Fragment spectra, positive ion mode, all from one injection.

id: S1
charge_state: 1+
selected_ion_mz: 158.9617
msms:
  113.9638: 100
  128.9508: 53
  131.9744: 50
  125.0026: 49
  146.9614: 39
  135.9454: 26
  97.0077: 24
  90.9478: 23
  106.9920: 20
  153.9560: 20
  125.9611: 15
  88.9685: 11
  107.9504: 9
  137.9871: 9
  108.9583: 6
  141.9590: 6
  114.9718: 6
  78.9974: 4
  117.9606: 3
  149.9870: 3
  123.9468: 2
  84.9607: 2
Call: Reads as inorganic or metal-containing ion. It comes off at 92 s.

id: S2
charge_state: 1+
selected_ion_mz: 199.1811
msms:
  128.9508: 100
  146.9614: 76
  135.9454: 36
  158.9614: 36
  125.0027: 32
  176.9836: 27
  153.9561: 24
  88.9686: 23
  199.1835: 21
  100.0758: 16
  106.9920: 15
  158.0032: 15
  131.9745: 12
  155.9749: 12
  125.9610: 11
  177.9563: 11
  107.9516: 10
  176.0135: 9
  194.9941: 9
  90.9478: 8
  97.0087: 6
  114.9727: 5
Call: Ion formula probably C11H23N2O+. This spectrum alone may not be enough to confirm it. Much of the strong signal is not assigned to this ion. It comes off at 93 s.

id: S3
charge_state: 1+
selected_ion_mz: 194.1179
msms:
  194.1177: 100  # C11H16NO2+ (precursor)
  135.0441: 55  # C8H7O2+ (C3H9N lost)
  178.0500: 10
  150.0551: 7  # C8H8NO2+ (C3H8 lost)
  136.0476: 5
  113.9638: 5
  107.0492: 4  # C7H7O+ (C4H9NO lost)
  131.9745: 2
  170.9731: 2
  89.0597: 2
  149.9614: 2
  172.9531: 1
  172.9775: 1
  109.9585: 1
Call: C11H16NO2+; most likely C11H15NO2 as [M+H]+. No structure assigned. It comes off at 93 s.

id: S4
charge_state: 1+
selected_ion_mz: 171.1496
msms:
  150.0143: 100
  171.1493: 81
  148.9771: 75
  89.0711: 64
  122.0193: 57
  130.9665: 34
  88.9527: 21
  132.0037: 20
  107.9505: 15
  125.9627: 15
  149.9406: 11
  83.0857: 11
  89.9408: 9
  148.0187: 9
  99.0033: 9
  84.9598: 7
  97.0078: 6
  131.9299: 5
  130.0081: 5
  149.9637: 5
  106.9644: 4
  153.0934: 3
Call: Ion formula probably C9H19N2O+. May be an in-source fragment. Much of the strong signal is not assigned to this ion. It comes off at 94 s.

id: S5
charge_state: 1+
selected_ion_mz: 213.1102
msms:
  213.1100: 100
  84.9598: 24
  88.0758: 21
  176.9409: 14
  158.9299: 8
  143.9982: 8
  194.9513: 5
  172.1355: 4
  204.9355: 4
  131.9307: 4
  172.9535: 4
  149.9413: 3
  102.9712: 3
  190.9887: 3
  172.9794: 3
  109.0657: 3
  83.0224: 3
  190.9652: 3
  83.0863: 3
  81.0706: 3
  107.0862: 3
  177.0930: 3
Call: By mass alone: 88.0758 C4H10NO+, 83.0863 C6H11+. Formula: undetermined. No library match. It comes off at 94 s.

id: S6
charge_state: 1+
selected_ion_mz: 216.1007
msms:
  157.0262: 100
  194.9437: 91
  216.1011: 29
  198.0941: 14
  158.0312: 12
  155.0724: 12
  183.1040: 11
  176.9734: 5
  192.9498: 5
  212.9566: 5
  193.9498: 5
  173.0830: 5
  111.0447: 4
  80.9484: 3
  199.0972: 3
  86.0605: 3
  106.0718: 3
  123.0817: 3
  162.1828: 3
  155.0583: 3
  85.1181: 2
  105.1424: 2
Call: Ion formula probably C11H15NNaO2+. Another ion of the same compound would help confirm this. It comes off at 94 s.

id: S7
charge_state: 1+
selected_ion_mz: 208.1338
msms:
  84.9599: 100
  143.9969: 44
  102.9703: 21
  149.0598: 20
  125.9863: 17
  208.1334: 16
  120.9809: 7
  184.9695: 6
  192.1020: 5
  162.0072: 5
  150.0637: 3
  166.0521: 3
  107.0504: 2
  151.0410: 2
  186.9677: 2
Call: Ion formula probably C12H18NO2+. Much of the strong signal is not assigned to this ion. It comes off at 95 s.

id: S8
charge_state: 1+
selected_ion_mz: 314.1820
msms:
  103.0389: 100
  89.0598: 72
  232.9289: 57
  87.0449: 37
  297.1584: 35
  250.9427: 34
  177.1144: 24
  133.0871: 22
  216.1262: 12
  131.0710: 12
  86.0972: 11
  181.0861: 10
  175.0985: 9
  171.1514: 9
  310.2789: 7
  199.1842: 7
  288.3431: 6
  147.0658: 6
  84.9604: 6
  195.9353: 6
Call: Likely magnesium adduct ion: MgC14H28NO5+. It comes off at 96 s.

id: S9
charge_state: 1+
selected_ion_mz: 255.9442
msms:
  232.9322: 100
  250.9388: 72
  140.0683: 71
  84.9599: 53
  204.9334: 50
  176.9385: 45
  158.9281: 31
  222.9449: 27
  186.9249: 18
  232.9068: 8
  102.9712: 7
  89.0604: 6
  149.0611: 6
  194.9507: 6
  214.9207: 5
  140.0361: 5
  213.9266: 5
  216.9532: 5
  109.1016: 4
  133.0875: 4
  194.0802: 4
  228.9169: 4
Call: Reads as inorganic or metal-containing ion. It comes off at 97 s.

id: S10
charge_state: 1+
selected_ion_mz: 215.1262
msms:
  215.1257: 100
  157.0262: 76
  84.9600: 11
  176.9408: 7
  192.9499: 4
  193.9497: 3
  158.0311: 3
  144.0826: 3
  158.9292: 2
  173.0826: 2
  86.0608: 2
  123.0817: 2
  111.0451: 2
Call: Ion formula probably C9H20NaO4+. Another ion of the same compound would help confirm this. It comes off at 100 s.

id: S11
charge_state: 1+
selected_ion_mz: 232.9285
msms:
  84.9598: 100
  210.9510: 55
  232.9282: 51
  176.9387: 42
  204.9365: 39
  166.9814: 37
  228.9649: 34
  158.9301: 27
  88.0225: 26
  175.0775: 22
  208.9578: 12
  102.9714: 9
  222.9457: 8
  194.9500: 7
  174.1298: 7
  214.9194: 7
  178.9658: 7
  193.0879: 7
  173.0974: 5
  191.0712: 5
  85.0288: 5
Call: Reads as inorganic or metal-containing ion. It comes off at 101 s.

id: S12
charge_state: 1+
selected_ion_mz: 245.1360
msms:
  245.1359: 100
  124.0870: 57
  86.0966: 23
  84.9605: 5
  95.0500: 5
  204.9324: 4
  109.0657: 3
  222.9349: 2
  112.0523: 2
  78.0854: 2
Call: By mass alone: 86.0966 C5H12N+. Commonly read as 86.0966 (leucine or isoleucine immonium), though other structures fit. Formula: undetermined. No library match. It comes off at 102 s.

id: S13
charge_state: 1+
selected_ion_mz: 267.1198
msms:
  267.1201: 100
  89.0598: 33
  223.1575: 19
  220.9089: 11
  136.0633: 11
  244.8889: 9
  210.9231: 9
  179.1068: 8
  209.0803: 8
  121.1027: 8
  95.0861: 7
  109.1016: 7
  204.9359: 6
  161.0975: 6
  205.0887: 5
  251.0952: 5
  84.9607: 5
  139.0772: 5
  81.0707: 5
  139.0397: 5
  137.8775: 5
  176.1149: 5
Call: By mass alone: 109.1016 C8H13+, 95.0861 C7H11+, 89.0598 C4H9O2+, 81.0707 C6H9+. Commonly read as 89.0598 (polyethylene glycol unit), though other structures fit. Formula: undetermined. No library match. It comes off at 104 s.

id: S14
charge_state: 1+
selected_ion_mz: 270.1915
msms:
  103.0755: 100  # C5H11O2+ from *CCOCCOC
  253.1648: 76  # C11H25O6+ (NH3 lost)
  89.0598: 68  # C4H9O2+
  133.0861: 55  # C6H13O3+
  192.9110: 35
  147.1016: 31  # C7H15O3+ from *CCOCCOCCOC
  248.9046: 24
  266.9153: 16
  84.9607: 15
  210.9241: 14
  238.9201: 13
  254.1723: 11
  177.1144: 11
  220.9097: 11
  104.0798: 5
  228.9172: 4
  224.9416: 4
  102.9710: 3
  206.9316: 3
  209.1395: 3
  121.1024: 3
  134.0900: 3
Call: Likely 2,5,8,11,14-Pentaoxahexadecan-16-ol, COCCOCCOCCOCCOCCO (C11H24O6, [M+NH4]+). It comes off at 104 s.
Structure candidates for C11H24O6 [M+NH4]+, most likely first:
- 2,5,8,11,14-Pentaoxahexadecan-16-ol, COCCOCCOCCOCCOCCO (0.79)
- not listed (0.21)

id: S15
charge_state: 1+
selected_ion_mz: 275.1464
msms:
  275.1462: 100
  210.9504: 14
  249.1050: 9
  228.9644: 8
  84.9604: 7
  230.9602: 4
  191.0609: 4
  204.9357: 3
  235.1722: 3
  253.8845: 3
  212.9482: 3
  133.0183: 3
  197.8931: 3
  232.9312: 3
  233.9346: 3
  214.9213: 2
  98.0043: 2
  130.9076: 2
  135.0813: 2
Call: Composition C11H24NaO6+; not identified further. Another ion of the same compound would help confirm this. It comes off at 105 s.

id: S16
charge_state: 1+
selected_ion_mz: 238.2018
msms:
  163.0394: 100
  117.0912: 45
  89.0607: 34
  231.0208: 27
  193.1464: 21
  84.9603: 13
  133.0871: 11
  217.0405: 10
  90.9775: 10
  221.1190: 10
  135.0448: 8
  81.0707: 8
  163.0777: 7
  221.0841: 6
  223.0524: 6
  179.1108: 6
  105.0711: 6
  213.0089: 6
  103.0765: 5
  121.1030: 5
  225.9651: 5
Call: Ion formula probably C11H28NO4+. This spectrum alone may not be enough to confirm it. Much of the strong signal is not assigned to this ion. It comes off at 106 s.

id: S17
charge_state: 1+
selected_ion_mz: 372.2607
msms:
  89.0599: 100  # C4H9O2+
  147.0444: 80  # C9H7O2+
  133.0860: 79  # C6H13O3+
  327.2010: 75  # C14H31O8+ (C2H7N lost)
  177.1148: 31  # C11H15NO+•
  103.0397: 11  # C4H7O3+
  328.2096: 10
  148.0490: 10
  372.2656: 10
  211.9279: 7
  140.0702: 7
  205.8957: 6
  126.0335: 6
  194.0492: 6
  152.1309: 5
  87.0450: 5  # C4H7O2+
Call: Ion formula probably C16H38NO8+. It comes off at 107 s.

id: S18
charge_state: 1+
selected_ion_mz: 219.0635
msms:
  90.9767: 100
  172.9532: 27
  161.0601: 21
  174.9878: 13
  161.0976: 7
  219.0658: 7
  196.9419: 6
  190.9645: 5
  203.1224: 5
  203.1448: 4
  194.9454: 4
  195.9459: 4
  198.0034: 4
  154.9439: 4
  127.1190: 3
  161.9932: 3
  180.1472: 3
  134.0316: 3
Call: Composition C10H12NaO4+; not identified further. Another ion of the same compound would help confirm this. Much of the strong signal is not assigned to this ion. It comes off at 109 s.

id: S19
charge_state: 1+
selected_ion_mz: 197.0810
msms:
  151.0392: 100  # C8H7O3+ (C2H6O lost)
  179.0703: 34  # C10H11O3+ (H2O lost)
  125.0599: 26  # C7H9O2+ (C3H4O2 lost)
  140.0707: 20
  197.0808: 11  # C10H13O4+ (precursor)
  152.0425: 11
  125.0027: 7
  180.0745: 4
  174.9854: 4
  158.0029: 4
  151.0774: 3
  106.9919: 3
  150.0569: 3
  178.0527: 3
  123.0454: 2
  149.0598: 2
  126.0634: 2
  93.0700: 2
Call: C10H13O4+; most likely C10H12O4 as [M+H]+. No structure assigned. This scan alone may not settle the call. It comes off at 109 s.

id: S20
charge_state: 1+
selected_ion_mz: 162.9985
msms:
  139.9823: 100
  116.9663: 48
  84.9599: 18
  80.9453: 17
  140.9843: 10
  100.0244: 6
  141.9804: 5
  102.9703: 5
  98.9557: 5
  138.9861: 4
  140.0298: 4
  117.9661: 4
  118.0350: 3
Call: Reads as inorganic or metal-containing ion. It comes off at 110 s.

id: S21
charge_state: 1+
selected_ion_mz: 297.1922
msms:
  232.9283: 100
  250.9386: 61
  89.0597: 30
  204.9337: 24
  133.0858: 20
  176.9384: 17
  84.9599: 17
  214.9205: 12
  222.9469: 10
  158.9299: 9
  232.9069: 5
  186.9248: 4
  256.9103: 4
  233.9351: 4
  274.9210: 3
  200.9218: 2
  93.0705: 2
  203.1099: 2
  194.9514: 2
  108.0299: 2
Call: C13H29O7+; most likely C13H28O7 as [M+H]+. No structure assigned. Much of the strong signal is not assigned to this ion. It comes off at 112 s.

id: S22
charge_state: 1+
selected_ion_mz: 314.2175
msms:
  133.0861: 100  # C6H13O3+
  89.0599: 97  # C4H9O2+
  232.9282: 38
  297.1898: 30  # C13H29O7+ (NH3 lost)
  250.9399: 24
  177.1141: 13
  102.0925: 8
  86.0970: 6
  203.1086: 5
  204.9357: 5
  134.0900: 4
  84.9608: 4
  221.1400: 4
  225.0085: 4
  115.0791: 3
  143.0967: 3
  298.9521: 3
Call: [M+NH4]+ of C13H28O7; best candidate, uncertain: hexaethylene glycol monomethyl ether, COCCOCCOCCOCCOCCOCCO. It comes off at 112 s.
Structure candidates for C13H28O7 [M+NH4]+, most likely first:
- hexaethylene glycol monomethyl ether, COCCOCCOCCOCCOCCOCCO (0.53)
- OCCCOCCOCCOCCOCCOCCO (0.10)
- not listed (0.37)

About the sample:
Organism: Zea mays
Instrument: Q-Exactive
Preparation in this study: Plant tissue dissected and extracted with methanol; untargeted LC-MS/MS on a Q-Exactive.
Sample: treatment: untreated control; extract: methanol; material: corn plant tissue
Data set: Corn-Bacillus Interaction V
Tags: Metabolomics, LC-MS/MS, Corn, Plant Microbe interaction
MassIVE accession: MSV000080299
